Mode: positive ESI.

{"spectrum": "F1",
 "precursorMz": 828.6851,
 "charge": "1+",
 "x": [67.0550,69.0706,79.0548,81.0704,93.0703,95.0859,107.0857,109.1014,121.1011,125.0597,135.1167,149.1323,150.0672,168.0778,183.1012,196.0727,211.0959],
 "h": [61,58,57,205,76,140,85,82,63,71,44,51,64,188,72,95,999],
 "assignment": ["C5H7+","C5H9+","C6H7+","C6H9+","C7H9+","C7H11+","C8H11+","C8H13+","C9H13+","C7H9O2+","C10H15+","C11H17+","","C9H12O3+•","C10H15O3+","","C11H15O4+"]}
Best ion formula, uncertain: C55H90NO4+. Estimated probability 0.52. RT 15.0 min. Collision energy 40.

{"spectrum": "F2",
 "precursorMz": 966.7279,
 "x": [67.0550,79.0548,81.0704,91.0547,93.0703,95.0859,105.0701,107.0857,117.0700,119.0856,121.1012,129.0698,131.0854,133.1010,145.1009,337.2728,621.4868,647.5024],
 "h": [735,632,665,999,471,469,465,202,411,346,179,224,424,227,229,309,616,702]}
By mass alone: 145.1009 C11H13+, 133.1010 C10H13+, 131.0854 C10H11+, 129.0698 C10H9+, 121.1012 C9H13+, 119.0856 C9H11+, 117.0700 C9H9+, 107.0857 C8H11+, 105.0701 C8H9+, 95.0859 C7H11+, 93.0703 C7H9+, 91.0547 C7H7+, 81.0704 C6H9+, 79.0548 C6H7+, 67.0550 C5H7+. Commonly read as 91.0547 (benzyl or tropylium), though other structures fit. The spectrum may be mixed. RT 15.0 min. Collision energy 40.

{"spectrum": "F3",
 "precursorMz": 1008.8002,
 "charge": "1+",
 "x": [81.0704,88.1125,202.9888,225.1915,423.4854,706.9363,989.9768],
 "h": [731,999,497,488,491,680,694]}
Best ion formula, uncertain: C64H107NNaO6+. This ion alone may not settle the call. Some main peaks are unassigned, so the spectrum may be mixed. RT 15.0 min. Collision energy 40.

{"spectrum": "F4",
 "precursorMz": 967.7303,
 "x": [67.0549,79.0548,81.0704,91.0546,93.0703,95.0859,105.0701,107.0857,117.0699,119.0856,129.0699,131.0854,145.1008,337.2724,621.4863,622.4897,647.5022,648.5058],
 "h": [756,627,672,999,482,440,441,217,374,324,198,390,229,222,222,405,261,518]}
By mass alone: 145.1008 C11H13+, 131.0854 C10H11+, 129.0699 C10H9+, 119.0856 C9H11+, 117.0699 C9H9+, 107.0857 C8H11+, 105.0701 C8H9+, 95.0859 C7H11+, 93.0703 C7H9+, 91.0546 C7H7+, 81.0704 C6H9+, 79.0548 C6H7+, 67.0549 C5H7+. Commonly read as 91.0546 (benzyl or tropylium), though other structures fit. The spectrum may be mixed. RT 15.0 min. Collision energy 40.

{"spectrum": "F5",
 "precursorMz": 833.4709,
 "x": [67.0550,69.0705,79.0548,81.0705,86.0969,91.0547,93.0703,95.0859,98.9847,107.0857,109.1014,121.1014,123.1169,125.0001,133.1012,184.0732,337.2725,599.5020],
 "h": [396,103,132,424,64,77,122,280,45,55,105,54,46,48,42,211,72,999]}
By mass alone: 121.1014 C9H13+, 109.1014 C8H13+, 107.0857 C8H11+, 95.0859 C7H11+, 93.0703 C7H9+, 91.0547 C7H7+, 86.0969 C5H12N+, 81.0705 C6H9+, 79.0548 C6H7+, 69.0705 C5H9+, 67.0550 C5H7+. RT 15.0 min. Collision energy 40.

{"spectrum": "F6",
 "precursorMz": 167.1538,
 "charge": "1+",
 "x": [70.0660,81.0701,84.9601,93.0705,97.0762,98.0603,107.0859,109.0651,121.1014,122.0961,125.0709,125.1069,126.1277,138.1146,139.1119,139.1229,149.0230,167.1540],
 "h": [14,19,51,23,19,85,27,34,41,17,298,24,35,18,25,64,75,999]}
Best ion formula, uncertain: C10H19N2+. RT 15.0 min. Collision energy 40.

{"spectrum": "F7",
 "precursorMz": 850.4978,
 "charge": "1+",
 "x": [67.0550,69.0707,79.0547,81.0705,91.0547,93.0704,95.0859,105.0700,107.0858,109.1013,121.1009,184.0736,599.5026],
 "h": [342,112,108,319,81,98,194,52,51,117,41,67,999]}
By mass alone: 109.1013 C8H13+, 107.0858 C8H11+, 105.0700 C8H9+, 95.0859 C7H11+, 93.0704 C7H9+, 91.0547 C7H7+, 81.0705 C6H9+, 79.0547 C6H7+, 69.0707 C5H9+, 67.0550 C5H7+. RT 15.0 min. Collision energy 40.

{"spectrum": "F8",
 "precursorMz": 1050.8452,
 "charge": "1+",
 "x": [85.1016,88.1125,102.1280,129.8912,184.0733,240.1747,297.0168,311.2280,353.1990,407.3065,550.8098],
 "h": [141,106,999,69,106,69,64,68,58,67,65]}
By mass alone: 102.1280 C6H16N+, 88.1125 C5H14N+, 85.1016 C6H13+. RT 15.0 min. Collision energy 40.

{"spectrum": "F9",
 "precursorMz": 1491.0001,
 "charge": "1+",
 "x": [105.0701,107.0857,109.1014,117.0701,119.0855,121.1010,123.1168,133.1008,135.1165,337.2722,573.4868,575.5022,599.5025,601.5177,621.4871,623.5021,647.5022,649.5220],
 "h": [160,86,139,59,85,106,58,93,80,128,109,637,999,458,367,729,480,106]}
Best ion formula, uncertain: C81H147NNaO17P2+. This ion alone may not settle the call. Some main peaks are unassigned, so the spectrum may be mixed. RT 15.0 min. Collision energy 40.

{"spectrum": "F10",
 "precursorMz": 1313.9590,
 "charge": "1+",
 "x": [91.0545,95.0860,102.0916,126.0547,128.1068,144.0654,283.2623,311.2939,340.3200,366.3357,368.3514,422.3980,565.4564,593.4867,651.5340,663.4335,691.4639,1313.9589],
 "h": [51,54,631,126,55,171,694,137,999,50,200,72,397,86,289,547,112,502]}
By mass alone: 144.0654 C6H10NO3+, 95.0860 C7H11+, 91.0545 C7H7+. RT 15.0 min. Collision energy 40.

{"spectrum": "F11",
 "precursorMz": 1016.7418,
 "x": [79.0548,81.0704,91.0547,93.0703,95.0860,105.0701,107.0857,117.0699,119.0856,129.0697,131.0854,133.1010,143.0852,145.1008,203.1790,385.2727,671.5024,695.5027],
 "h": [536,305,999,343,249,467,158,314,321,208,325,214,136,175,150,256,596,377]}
By mass alone: 145.1008 C11H13+, 143.0852 C11H11+, 133.1010 C10H13+, 131.0854 C10H11+, 129.0697 C10H9+, 119.0856 C9H11+, 117.0699 C9H9+, 107.0857 C8H11+, 105.0701 C8H9+, 95.0860 C7H11+, 93.0703 C7H9+, 91.0547 C7H7+, 81.0704 C6H9+, 79.0548 C6H7+. Commonly read as 91.0547 (benzyl or tropylium), though other structures fit. The spectrum may be mixed. RT 15.0 min. Collision energy 40.

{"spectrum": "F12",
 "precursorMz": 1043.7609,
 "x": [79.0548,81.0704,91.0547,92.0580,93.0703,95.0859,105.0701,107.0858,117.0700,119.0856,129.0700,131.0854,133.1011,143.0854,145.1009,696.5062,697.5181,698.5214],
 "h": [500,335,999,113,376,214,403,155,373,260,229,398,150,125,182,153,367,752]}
By mass alone: 145.1009 C11H13+, 143.0854 C11H11+, 133.1011 C10H13+, 131.0854 C10H11+, 129.0700 C10H9+, 119.0856 C9H11+, 117.0700 C9H9+, 107.0858 C8H11+, 105.0701 C8H9+, 95.0859 C7H11+, 93.0703 C7H9+, 91.0547 C7H7+, 81.0704 C6H9+, 79.0548 C6H7+. Commonly read as 91.0547 (benzyl or tropylium), though other structures fit. The spectrum may be mixed. RT 15.0 min. Collision energy 40.

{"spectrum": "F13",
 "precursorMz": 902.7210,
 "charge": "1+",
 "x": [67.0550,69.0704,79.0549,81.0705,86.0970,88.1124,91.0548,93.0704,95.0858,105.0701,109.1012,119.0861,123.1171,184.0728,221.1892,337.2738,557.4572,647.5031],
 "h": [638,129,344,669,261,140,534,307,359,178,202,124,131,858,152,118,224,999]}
By mass alone: 123.1171 C9H15+, 119.0861 C9H11+, 109.1012 C8H13+, 105.0701 C8H9+, 95.0858 C7H11+, 93.0704 C7H9+, 91.0548 C7H7+, 88.1124 C5H14N+, 86.0970 C5H12N+, 81.0705 C6H9+, 79.0549 C6H7+, 69.0704 C5H9+, 67.0550 C5H7+. Commonly read as 91.0548 (benzyl or tropylium), though other structures fit. RT 15.0 min. Collision energy 40.

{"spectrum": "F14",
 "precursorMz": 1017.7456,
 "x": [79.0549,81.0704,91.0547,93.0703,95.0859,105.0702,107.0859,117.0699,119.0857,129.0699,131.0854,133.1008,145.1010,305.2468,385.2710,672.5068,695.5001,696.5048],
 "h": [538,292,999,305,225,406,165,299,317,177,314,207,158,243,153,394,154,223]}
By mass alone: 145.1010 C11H13+, 133.1008 C10H13+, 131.0854 C10H11+, 129.0699 C10H9+, 119.0857 C9H11+, 117.0699 C9H9+, 107.0859 C8H11+, 105.0702 C8H9+, 95.0859 C7H11+, 93.0703 C7H9+, 91.0547 C7H7+, 81.0704 C6H9+, 79.0549 C6H7+. Commonly read as 91.0547 (benzyl or tropylium), though other structures fit. The spectrum may be mixed. RT 15.0 min. Collision energy 40.

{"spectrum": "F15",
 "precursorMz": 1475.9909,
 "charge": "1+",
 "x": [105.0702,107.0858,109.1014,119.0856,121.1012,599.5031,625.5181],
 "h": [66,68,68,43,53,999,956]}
Best ion formula, uncertain: C83H145O17P2+. Some main peaks are unassigned, so the spectrum may be mixed. RT 15.1 min. Collision energy 40.

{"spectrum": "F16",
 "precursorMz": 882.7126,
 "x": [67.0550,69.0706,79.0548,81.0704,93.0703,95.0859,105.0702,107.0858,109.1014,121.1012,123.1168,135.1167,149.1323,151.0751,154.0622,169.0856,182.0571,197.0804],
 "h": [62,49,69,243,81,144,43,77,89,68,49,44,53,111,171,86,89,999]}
By mass alone: 149.1323 C11H17+, 121.1012 C9H13+, 109.1014 C8H13+, 107.0858 C8H11+, 95.0859 C7H11+, 93.0703 C7H9+, 81.0704 C6H9+, 79.0548 C6H7+, 67.0550 C5H7+. The spectrum may be mixed. RT 15.1 min. Collision energy 40.

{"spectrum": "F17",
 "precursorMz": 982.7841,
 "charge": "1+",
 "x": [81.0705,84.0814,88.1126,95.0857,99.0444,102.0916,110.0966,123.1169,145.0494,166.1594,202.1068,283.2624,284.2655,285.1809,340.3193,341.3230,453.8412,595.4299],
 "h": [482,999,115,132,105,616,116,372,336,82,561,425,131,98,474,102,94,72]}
By mass alone: 166.1594 C11H20N+, 123.1169 C9H15+, 110.0966 C7H12N+, 95.0857 C7H11+, 88.1126 C5H14N+, 84.0814 C5H10N+, 81.0705 C6H9+. Commonly read as 84.0814 (lysine or pipecolate immonium), though other structures fit. RT 15.1 min. Collision energy 40.

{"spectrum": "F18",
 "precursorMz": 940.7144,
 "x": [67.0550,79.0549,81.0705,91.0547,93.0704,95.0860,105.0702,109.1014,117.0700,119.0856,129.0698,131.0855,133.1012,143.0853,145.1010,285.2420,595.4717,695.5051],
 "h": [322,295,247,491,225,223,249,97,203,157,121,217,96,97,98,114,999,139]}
By mass alone: 145.1010 C11H13+, 143.0853 C11H11+, 133.1012 C10H13+, 131.0855 C10H11+, 129.0698 C10H9+, 119.0856 C9H11+, 117.0700 C9H9+, 109.1014 C8H13+, 105.0702 C8H9+, 95.0860 C7H11+, 93.0704 C7H9+, 91.0547 C7H7+, 81.0705 C6H9+, 79.0549 C6H7+, 67.0550 C5H7+. Commonly read as 91.0547 (benzyl or tropylium), though other structures fit. The spectrum may be mixed. RT 15.1 min. Collision energy 40.

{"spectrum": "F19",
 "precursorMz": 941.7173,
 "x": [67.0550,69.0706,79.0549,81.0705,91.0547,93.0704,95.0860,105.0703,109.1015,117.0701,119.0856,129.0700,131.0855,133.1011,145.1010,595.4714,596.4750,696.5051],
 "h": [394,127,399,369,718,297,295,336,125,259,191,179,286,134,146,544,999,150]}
By mass alone: 145.1010 C11H13+, 133.1011 C10H13+, 131.0855 C10H11+, 129.0700 C10H9+, 119.0856 C9H11+, 117.0701 C9H9+, 109.1015 C8H13+, 105.0703 C8H9+, 95.0860 C7H11+, 93.0704 C7H9+, 91.0547 C7H7+, 81.0705 C6H9+, 79.0549 C6H7+, 69.0706 C5H9+, 67.0550 C5H7+. Commonly read as 91.0547 (benzyl or tropylium), though other structures fit. The spectrum may be mixed. RT 15.1 min. Collision energy 40.

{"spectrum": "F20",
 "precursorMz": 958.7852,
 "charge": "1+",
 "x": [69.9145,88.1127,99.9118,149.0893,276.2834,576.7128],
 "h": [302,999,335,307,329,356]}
Best ion formula, uncertain: C62H104NO6+. Estimated probability 0.61. RT 15.1 min. Collision energy 40.

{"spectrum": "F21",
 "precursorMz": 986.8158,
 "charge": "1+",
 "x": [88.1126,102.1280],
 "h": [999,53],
 "assignment": ["C5H14N+","C6H16N+"]}
Best ion formula, uncertain: C64H108NO6+. Estimated probability 0.59. RT 15.1 min. Collision energy 40.
Possible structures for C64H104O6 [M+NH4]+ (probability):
- 7% CCCCCCCCCCCCCCCCCCOC(=O)CCCC(C)(C)c1ccc2c(c1)C(=O)c1cc(C(C)(C)CCCC(=O)OCCCCCCCCCCCCCCCCCC)ccc1C2=O
- 3% CCCCCCCCCCCCCCCCCCOC(=O)CCCC(C)(C)c1ccc2c(c1)C(=O)c1ccc(C(C)(C)CCCC(=O)OCCCCCCCCCCCCCCCCCC)cc1C2=O
- 90% something else

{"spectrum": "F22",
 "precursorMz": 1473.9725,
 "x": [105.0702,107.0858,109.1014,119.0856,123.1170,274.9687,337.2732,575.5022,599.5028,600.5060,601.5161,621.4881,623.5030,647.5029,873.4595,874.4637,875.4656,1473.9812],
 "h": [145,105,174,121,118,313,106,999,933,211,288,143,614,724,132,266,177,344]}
Composition C81H144NaO17P2+; not identified further. This scan alone may not settle the call. Some main peaks are unassigned, so the spectrum may be mixed. RT 15.1 min. Collision energy 40.

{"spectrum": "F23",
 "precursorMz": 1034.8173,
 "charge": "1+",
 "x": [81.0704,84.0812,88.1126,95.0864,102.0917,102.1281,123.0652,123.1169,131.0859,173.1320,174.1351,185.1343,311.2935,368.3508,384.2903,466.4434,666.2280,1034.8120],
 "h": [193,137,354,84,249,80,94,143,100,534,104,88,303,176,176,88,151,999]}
By mass alone: 131.0859 C10H11+, 123.1169 C9H15+, 102.1281 C6H16N+, 102.0917 C5H12NO+, 95.0864 C7H11+, 88.1126 C5H14N+, 84.0812 C5H10N+, 81.0704 C6H9+. Commonly read as 84.0812 (lysine or pipecolate immonium), though other structures fit. RT 15.1 min. Collision energy 40.

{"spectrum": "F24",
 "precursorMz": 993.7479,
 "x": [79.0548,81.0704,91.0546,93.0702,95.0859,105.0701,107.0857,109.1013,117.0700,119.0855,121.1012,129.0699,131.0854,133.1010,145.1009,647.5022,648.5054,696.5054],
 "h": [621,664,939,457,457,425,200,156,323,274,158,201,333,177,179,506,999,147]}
By mass alone: 145.1009 C11H13+, 133.1010 C10H13+, 131.0854 C10H11+, 129.0699 C10H9+, 121.1012 C9H13+, 119.0855 C9H11+, 117.0700 C9H9+, 109.1013 C8H13+, 107.0857 C8H11+, 105.0701 C8H9+, 95.0859 C7H11+, 93.0702 C7H9+, 91.0546 C7H7+, 81.0704 C6H9+, 79.0548 C6H7+. Commonly read as 91.0546 (benzyl or tropylium), though other structures fit. The spectrum may be mixed. RT 15.1 min. Collision energy 40.

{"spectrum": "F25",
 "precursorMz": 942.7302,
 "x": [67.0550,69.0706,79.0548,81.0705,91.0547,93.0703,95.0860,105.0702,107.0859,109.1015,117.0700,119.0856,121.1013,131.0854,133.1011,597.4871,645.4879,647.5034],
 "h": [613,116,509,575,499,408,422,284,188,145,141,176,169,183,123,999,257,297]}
By mass alone: 133.1011 C10H13+, 131.0854 C10H11+, 121.1013 C9H13+, 119.0856 C9H11+, 117.0700 C9H9+, 109.1015 C8H13+, 107.0859 C8H11+, 105.0702 C8H9+, 95.0860 C7H11+, 93.0703 C7H9+, 91.0547 C7H7+, 81.0705 C6H9+, 79.0548 C6H7+, 69.0706 C5H9+, 67.0550 C5H7+. Commonly read as 91.0547 (benzyl or tropylium), though other structures fit. The spectrum may be mixed. RT 15.1 min. Collision energy 40.

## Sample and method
Source: Mus musculus
Instrument: Thermo Q Exactive Plus Orbitrap
Material: heart
Treatment: transverse aortic constriction
Method: positive ion mode, reversed phase C18
Time: 3 days post-surgery
Genotype: Fgf21 floxed control (wild type)
Run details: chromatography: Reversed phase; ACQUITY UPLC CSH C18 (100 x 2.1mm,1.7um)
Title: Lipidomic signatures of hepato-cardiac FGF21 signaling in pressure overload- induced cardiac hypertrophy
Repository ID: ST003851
